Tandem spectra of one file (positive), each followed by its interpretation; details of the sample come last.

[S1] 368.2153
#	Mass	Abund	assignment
1	86.096	2	C5H12N+
2	120.080	2	C8H10N+
3	147.117	2	C11H15+
4	173.078	3	C6H14NaO4+
5	176.071	2	C10H10NO2+
6	221.127	1	C10H18N2NaO2+
7	238.152	16	C10H21N3NaO2+
8	248.137	1	C11H19N3NaO2+
9	266.147	2	C11H21N3NaO3+
10	294.142	4	C12H21N3NaO4+ loss of C4H10O
11	321.121	1
12	349.172	1
13	350.206	2	C16H29N3NaO4+ loss of H2O
14	368.216	100	C16H31N3NaO5+ precursor
ID: Best ion formula, uncertain: C16H31N3NaO5+. Observed at 1.9 min.
Ranked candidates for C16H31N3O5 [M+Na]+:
10% CCCCCNC(=O)CNC(=O)CCNC(=O)C(O)C(C)(C)CO
90% other

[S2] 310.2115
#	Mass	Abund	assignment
1	69.070	2	C5H9+
2	72.045	2	C3H6NO+
3	86.096	20	C5H12N+
4	87.044	2	C4H7O2+
5	97.076	9	C5H9N2+
6	128.107	6	C7H14NO+
7	165.139	2	C10H17N2+
8	183.113	6	C9H15N2O2+
9	224.176	37	C12H22N3O+ loss of C4H6O2
10	225.179	7
11	286.931	3
12	310.212	100	C16H28N3O3+ precursor
ID: C16H28N3O3+; most likely C16H27N3O3 as [M+H]+. No structure assigned. A better scan would help confirm this. Observed at 2.0 min.

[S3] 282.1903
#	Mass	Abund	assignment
1	89.060	100	C4H9O2+
2	133.086	36
3	177.112	21	C8H17O4+
4	282.191	26	C12H28NO6+ precursor
ID: [M+NH4]+ of C12H24O6, probably 18-Crown-6, C1COCCOCCOCCOCCOCCO1. Class: Organooxygen compounds. Observed at 2.1 min.
Ranked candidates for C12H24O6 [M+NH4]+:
79% 18-Crown-6, C1COCCOCCOCCOCCOCCO1
21% other

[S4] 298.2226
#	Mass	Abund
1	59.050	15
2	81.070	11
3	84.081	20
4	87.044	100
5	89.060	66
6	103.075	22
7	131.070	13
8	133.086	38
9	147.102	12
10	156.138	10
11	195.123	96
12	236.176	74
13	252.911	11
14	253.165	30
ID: Precursor loses C2H7N to 253.165. Low-mass fragments fit 89.060 C4H9O2+, 87.044 C4H7O2+, 84.081 C5H10N+, 81.070 C6H9+, 59.050 C3H7O+. Observed at 2.0 min.

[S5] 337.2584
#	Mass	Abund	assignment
1	72.045	3	C3H6NO+
2	72.081	5	C4H10N+
3	86.096	6	C5H12N+
4	103.039	5
5	114.091	5	C6H12NO+
6	120.081	3	C8H10N+
7	128.107	4	C7H14NO+
8	210.160	6	C11H20N3O+
9	224.176	14	C12H22N3O+
10	290.896	11
11	291.896	2
12	308.907	8
13	314.880	3
14	337.259	100	C18H33N4O2+ precursor
ID: Best ion formula, uncertain: C18H33N4O2+. Observed at 2.0 min.

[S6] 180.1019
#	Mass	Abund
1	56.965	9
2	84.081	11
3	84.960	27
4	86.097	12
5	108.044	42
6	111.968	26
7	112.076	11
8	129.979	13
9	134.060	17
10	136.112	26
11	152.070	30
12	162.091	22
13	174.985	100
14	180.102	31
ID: C10H14NO2+; most likely C10H13NO2 as [M+H]+. No structure assigned. Observed at 2.0 min.

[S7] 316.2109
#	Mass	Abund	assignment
1	62.060	6	C2H8NO+
2	70.065	4	C4H8N+
3	72.081	15	C4H10N+
4	81.070	8	C6H9+
5	84.081	5	C5H10N+
6	86.096	7	C5H12N+
7	87.044	16	C4H7O2+
8	102.091	100	C5H12NO+
9	116.070	6	C5H10NO2+
10	123.117	22	C9H15+
11	171.149	8
12	175.097	4	C8H15O4+
13	316.211	44	C16H30NO5+ precursor
ID: C16H30NO5+; most likely C16H29NO5 as [M+H]+. No structure assigned. A better scan would help confirm this. Observed at 2.0 min.
Ranked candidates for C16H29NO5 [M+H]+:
40% COC(=O)CCC(=O)OCCN1C(C)(C)CC(O)CC1(C)C
5% C=C(CC(=O)OC)OOCCN1C(C)(C)CC(O)CC1(C)C
3% COC(=O)CCC(=O)OCCN1C(C)(C)CCC(O)C1(C)C
52% other

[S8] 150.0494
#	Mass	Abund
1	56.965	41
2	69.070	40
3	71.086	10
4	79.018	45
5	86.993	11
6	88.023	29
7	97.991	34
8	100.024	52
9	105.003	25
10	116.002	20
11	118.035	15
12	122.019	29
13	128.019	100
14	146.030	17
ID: Precursor loses C2H4 to 122.019. Observed at 2.2 min.

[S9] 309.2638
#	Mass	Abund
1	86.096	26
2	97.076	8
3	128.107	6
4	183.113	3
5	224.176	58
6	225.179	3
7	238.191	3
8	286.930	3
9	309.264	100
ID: Low-mass fragments fit 128.107 C7H14NO+, 97.076 C5H9N2+, 86.096 C5H12N+. Tentative formulas, best first: C17H33N4O+ (score 0.08, explains 75%). Observed at 2.0 min.

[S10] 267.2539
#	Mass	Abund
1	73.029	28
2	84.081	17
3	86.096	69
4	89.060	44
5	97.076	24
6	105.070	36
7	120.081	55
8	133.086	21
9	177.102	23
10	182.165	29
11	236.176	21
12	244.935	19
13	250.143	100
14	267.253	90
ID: The ion is C15H31N4+. A better scan would help confirm this. Observed at 2.0 min.

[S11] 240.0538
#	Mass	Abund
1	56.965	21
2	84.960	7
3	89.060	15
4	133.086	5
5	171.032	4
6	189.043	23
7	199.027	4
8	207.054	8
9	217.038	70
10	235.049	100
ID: Reads as metal adduct ion. Observed at 2.2 min.

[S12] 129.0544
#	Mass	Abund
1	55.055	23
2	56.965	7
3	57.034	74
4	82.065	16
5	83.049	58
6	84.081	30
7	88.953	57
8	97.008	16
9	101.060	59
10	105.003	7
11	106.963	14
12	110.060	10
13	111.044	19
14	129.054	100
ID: Precursor loses H2O to 111.044, CO to 101.060, CH2O2 to 83.049, C2H2O3 to 55.055. Low-mass fragments fit 111.044 C6H7O2+, 101.060 C5H9O2+, 83.049 C5H7O+, 57.034 C3H5O+, 55.055 C4H7+. Observed at 2.1 min.

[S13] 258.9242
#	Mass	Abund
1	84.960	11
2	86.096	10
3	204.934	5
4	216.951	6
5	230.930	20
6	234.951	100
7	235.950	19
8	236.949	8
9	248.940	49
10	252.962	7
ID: Reads as inorganic or metal-containing ion. Observed at 1.9 min.

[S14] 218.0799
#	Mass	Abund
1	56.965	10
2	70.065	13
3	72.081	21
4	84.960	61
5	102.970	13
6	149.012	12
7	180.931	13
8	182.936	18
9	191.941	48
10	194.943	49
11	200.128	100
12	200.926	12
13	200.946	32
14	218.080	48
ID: Low-mass fragments fit 72.081 C4H10N+, 70.065 C4H8N+. Observed at 2.0 min.

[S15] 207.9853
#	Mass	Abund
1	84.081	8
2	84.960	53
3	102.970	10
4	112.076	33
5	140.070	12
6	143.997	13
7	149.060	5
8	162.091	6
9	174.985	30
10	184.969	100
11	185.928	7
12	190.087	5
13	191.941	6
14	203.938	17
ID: Probably not a sample metabolite as such: calcium adduct ion, CaC6H6N3OS+. Observed at 1.9 min.

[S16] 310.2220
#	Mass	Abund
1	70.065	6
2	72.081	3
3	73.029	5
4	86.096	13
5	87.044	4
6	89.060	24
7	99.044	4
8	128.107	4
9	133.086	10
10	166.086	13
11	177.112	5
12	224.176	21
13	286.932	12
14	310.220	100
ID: Low-mass fragments fit 99.044 C5H7O2+, 89.060 C4H9O2+, 87.044 C4H7O2+, 86.096 C5H12N+, 73.029 C3H5O2+, 72.081 C4H10N+, 70.065 C4H8N+. Observed at 2.1 min.

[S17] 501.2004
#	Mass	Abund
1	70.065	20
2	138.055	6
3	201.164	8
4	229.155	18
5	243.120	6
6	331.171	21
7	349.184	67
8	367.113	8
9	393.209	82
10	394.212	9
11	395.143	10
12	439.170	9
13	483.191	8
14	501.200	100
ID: Low-mass fragments fit 138.055 C7H8NO2+, 70.065 C4H8N+. Tentative formulas, best first: C21H33N4O8S+ (score 0.18, explains 84%). Observed at 2.0 min.

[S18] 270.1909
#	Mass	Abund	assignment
1	59.050	72	C3H7O+
2	70.065	14
3	84.081	10
4	84.960	23
5	86.097	17
6	89.060	78	C4H9O2+
7	103.075	100	C5H11O2+ (*CCOCCOC)
8	133.086	43
9	147.101	29	C7H15O3+ (*CCOCCOCCOC)
10	201.007	11
11	219.018	26
12	233.916	13
13	242.922	11
14	253.165	59	C11H25O6+ loss of NH3
ID: [M+NH4]+ of C11H24O6, probably 2,5,8,11,14-Pentaoxahexadecan-16-ol, COCCOCCOCCOCCOCCO. Class: Organooxygen compounds. Observed at 2.0 min.
Ranked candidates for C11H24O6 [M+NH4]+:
90% 2,5,8,11,14-Pentaoxahexadecan-16-ol, COCCOCCOCCOCCOCCO
10% other

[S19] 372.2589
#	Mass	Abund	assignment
1	59.050	6	C3H7O+
2	87.044	15	C4H7O2+
3	89.060	82	C4H9O2+
4	103.039	100	C4H7O3+
5	103.075	8	C5H11O2+
6	131.070	6	C6H11O3+
7	133.086	63
8	147.065	17	C6H11O4+
9	177.112	15	C8H17O4+
10	191.091	7	C8H15O5+
11	235.118	5
12	279.143	8
13	309.154	4
14	327.201	30	C14H31O8+ loss of C2H7N
ID: C16H38NO8+; most likely C16H34O8 as [M+NH4]+. No structure assigned. Observed at 2.0 min.
Ranked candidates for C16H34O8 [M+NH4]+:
13% CCOCCOCCOCCOCCOCCOCCOCCO
87% other

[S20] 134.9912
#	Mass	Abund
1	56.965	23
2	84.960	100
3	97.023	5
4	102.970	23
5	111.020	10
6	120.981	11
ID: Reads as inorganic or metal-containing ion. A better scan would help confirm this. Observed at 1.9 min.

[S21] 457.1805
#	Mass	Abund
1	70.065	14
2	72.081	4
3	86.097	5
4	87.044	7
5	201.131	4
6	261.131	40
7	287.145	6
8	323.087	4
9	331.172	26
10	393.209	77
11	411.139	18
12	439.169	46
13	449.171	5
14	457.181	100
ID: Precursor loses H2O to 439.169, C2H6O to 411.139. Low-mass fragments fit 87.044 C4H7O2+, 86.097 C5H12N+, 72.081 C4H10N+, 70.065 C4H8N+. Observed at 1.9 min.

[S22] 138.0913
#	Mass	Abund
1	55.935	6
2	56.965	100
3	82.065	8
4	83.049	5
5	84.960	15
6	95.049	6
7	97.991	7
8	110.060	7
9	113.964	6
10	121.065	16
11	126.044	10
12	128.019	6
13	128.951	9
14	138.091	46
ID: The ion is C8H12NO+. Some main peaks are unassigned, so the spectrum may be mixed. Observed at 2.0 min.

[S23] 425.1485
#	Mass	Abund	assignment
1	70.065	10	C4H8N+
2	75.044	36	C3H7O2+
3	92.049	14	C6H6N+
4	94.065	19	C6H8N+
5	108.044	33	C6H6NO+
6	124.039	13	C6H6NO2+
7	124.087	34	C6H10N3+
8	156.011	28	C6H6NO2S+
9	204.044	65
10	213.125	11
11	233.070	12	C7H13N4O3S+
12	238.107	14	C12H16NO4+
13	302.068	14	C12H16NO6S+
14	425.149	100	C18H25N4O6S+ precursor
ID: C18H25N4O6S+; most likely C18H24N4O6S as [M+H]+. No structure assigned. Observed at 2.1 min.
Ranked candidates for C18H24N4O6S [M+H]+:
21% Cc1cc(C)nc(NS(=O)(=O)c2ccc(NC3OC(C)C(O)C(O)C3O)cc2)n1 (in silico)
79% other

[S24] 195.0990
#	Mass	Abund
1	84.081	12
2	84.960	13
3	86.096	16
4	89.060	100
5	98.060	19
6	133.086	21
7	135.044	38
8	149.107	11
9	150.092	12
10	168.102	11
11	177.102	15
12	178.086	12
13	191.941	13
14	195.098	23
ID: Low-mass fragments fit 150.092 C9H12NO+, 149.107 C9H13N2+, 89.060 C4H9O2+, 86.096 C5H12N+, 84.081 C5H10N+. Observed at 2.0 min.

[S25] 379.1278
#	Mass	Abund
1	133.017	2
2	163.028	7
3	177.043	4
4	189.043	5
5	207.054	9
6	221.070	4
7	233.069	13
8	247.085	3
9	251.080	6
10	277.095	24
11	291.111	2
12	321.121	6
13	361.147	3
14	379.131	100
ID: Reads as metal adduct ion. Observed at 2.0 min.

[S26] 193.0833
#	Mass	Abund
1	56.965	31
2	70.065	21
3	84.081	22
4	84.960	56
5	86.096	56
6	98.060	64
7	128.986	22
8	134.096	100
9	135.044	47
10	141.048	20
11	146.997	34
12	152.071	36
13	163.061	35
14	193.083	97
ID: Low-mass fragments fit 152.071 C8H10NO2+, 98.060 C5H8NO+, 86.096 C5H12N+, 84.081 C5H10N+, 70.065 C4H8N+. Observed at 2.1 min.

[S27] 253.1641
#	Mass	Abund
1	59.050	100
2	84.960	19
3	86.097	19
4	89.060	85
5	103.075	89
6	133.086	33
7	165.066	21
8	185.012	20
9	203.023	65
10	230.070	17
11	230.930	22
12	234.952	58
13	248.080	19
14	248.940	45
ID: Low-mass fragments fit 103.075 C5H11O2+, 89.060 C4H9O2+, 86.097 C5H12N+, 59.050 C3H7O+. Observed at 2.0 min.

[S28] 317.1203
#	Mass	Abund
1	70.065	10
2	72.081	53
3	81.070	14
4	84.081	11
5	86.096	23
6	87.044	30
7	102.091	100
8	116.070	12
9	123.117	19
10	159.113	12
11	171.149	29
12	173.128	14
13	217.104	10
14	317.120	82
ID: Low-mass fragments fit 159.113 C7H15N2O2+, 123.117 C9H15+, 116.070 C5H10NO2+, 102.091 C5H12NO+, 87.044 C4H7O2+, 86.096 C5H12N+, 84.081 C5H10N+, 81.070 C6H9+, 72.081 C4H10N+, 70.065 C4H8N+. Tentative formulas, best first: C10H17N6O6+ (score 0.12, explains 80%). Observed at 2.0 min.

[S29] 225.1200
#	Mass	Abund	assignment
1	58.995	14
2	60.081	21	C3H10N+
3	84.081	18	C5H10N+
4	84.960	23
5	85.028	52	C4H5O2+
6	86.096	24	C5H12N+
7	86.990	16
8	107.085	32	C8H11+
9	139.123	45	C8H15N2+ loss of CH3NaO3
10	144.102	19	C7H14NO2+ loss of C2H4NNaO
11	156.106	19
12	184.969	100
13	203.023	15
14	225.123	20	C9H18N2NaO3+ precursor
ID: Best ion formula, uncertain: C9H18N2NaO3+. This ion alone may not settle the call. Observed at 1.9 min.

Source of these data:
Organism or sample type: Homo sapiens
Instrument: Q Exactive
Study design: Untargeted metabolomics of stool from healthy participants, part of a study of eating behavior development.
Clinical group: healthy
Extract: ethanol-water (9:1)
Material: stool
Method: C18 RP-UHPLC, Q Exactive, positive mode
Title: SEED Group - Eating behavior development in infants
Keywords: Metabolomics
